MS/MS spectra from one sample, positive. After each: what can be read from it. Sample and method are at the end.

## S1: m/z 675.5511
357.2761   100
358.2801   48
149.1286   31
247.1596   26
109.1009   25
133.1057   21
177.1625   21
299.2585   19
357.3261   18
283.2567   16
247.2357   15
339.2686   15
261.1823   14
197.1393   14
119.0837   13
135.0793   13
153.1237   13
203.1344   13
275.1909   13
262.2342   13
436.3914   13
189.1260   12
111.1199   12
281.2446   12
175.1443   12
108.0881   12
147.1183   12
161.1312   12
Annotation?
C42H75O6+; most likely C42H74O6 as [M+H]+. No structure assigned. A better scan would help confirm this. Confidence 0.83. Observed at 14.2 min.
Structure candidates for C42H74O6 [M+H]+, most likely first: CCCCCCC(O)CCCCCCCCCCC(=O)OC1CCC2(C)C(CCC3C2CC(O)C2(C)C(C(C)CCC(=O)O)CCC32)C1 (in silico), p=0.07; CCCCCCC(O)CCCCCCCCCCC(=O)OC1CCC2(C)C(C1)CC(O)C1C2CCC2(C)C(C(C)CCC(=O)O)CCC12 (in silico), p=0.05; not listed, p=0.88
Peaks: 109.1009 C8H13+; 119.0837 C9H11+; 135.0793 C9H11O+; 147.1183 C11H15+; 161.1312 C12H17+; 177.1625 C13H21+; 189.1260 C13H17O+; 261.1823 C17H25O2+; 281.2446 C18H33O2+; 299.2585 C18H35O3+; 339.2686 C24H35O+; 357.2761 C24H37O2+

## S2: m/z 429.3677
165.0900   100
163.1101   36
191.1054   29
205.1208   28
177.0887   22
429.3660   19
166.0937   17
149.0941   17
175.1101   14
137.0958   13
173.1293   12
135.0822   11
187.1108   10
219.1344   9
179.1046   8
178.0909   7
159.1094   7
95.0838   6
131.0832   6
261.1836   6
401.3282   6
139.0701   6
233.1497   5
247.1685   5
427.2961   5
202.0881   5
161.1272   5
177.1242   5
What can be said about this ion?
Ion formula C29H49O2+; adduct and structure open. A better scan would help confirm this. Confidence 0.91. Observed at 14.3 min.
Peaks: 95.0838 C7H11+; 135.0822 C9H11O+; 137.0958 C9H13O+; 163.1101 C11H15O+; 165.0900 C10H13O2+; 175.1101 C12H15O+; 179.1046 C11H15O2+; 187.1108 C13H15O+; 191.1054 C12H15O2+; 205.1208 C13H17O2+; 247.1685 C16H23O2+; 261.1836 C17H25O2+

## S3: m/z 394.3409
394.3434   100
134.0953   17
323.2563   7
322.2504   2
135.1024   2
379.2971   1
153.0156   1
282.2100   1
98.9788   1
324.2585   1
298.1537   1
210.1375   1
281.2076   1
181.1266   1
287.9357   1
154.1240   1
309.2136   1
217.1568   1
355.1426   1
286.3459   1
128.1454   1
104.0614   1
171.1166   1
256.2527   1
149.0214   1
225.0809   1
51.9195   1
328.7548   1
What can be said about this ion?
Tentative formulas, best first: C23H44N3O2+ (51% of fragment height). Observed at 14.1 min.

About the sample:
Sample origin: Homo sapiens
Instrument: maXis
Study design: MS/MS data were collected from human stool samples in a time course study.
This injection: material: stool; method: maXis instrument, MS/MS
Title: Human Stool Study from Human Stool
